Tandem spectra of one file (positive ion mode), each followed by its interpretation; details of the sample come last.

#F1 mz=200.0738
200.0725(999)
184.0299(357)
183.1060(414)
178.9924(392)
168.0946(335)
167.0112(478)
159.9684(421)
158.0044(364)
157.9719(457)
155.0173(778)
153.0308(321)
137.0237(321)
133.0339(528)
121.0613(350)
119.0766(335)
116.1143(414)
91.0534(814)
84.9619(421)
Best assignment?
Ion formula probably C9H14NO2S+. The call may need more than this one scan. Much of the strong signal is not assigned to this ion. Observed at 1.1 min.

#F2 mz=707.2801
683.1760(106)
648.5135(102)
644.0909(156)
553.2978(119)
481.0186(134)
480.5434(149)
469.1235(123) C26H22NaO7+
455.0544(121)
441.1160(115)
367.1454(138)
366.1360(199)
365.2002(125)
365.1354(999)
314.0963(102)
199.0398(110) C12H7O3+
163.0779(117)
161.9930(110)
160.9950(112)
Which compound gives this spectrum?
Tentatively Di(propylene glycol) dibenzoate, CC(COCC(C)OC(=O)c1ccccc1)OC(=O)c1ccccc1 or a related isomer (C20H22O5, [2M+Na]+). Another ion of the same compound would help confirm this. Confidence 0.52. Observed at 1.1 min.

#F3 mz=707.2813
602.5837(124)
583.1622(108)
551.4657(130)
479.0407(108)
473.5734(108)
444.5087(110)
427.1229(130)
382.0234(116)
367.1468(187)
366.2151(122)
366.1409(225)
365.2083(108)
365.1363(999)
316.9814(104)
278.7584(150)
243.1019(134) C15H15O3+
163.0727(120) C8H12NaO2+
105.0331(171) C7H5O+
What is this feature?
Tentatively Di(propylene glycol) dibenzoate, CC(COCC(C)OC(=O)c1ccccc1)OC(=O)c1ccccc1 or a related isomer (C20H22O5, [2M+Na]+). Another ion of the same compound would help confirm this. Confidence 0.62. Observed at 1.1 min.

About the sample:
Organism: Homo sapiens
Acquired on: maXis (Bruker Daltonics maXis series)
Preparation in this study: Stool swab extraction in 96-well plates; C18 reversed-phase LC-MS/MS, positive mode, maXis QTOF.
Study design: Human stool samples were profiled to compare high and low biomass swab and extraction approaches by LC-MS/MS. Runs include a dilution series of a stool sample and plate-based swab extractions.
Material: human stool
Study: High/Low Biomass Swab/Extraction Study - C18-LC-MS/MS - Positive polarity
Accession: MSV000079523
